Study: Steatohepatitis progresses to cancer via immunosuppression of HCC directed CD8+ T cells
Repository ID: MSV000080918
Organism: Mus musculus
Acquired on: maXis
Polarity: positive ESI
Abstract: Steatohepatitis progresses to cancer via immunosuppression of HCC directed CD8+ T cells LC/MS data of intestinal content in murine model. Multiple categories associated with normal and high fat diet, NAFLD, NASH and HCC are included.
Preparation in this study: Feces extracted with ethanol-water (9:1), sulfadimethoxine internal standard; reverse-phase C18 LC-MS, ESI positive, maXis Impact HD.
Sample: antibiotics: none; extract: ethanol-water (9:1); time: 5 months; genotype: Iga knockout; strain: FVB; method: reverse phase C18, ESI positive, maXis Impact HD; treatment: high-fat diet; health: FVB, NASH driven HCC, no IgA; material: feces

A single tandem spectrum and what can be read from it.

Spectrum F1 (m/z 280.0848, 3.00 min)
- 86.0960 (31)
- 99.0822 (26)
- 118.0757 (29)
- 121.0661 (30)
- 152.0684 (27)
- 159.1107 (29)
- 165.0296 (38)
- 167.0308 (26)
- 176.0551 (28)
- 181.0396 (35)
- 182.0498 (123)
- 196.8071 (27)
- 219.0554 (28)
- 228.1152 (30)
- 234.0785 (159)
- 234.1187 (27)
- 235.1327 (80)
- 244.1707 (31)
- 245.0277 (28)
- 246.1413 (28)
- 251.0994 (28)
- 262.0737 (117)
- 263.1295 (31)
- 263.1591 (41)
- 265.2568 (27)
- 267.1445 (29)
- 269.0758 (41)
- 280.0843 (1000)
Precursor loses H2O to 262.0737, CH2O2 to 234.0785. Low-mass fragments fit 86.0960 C5H12N+.
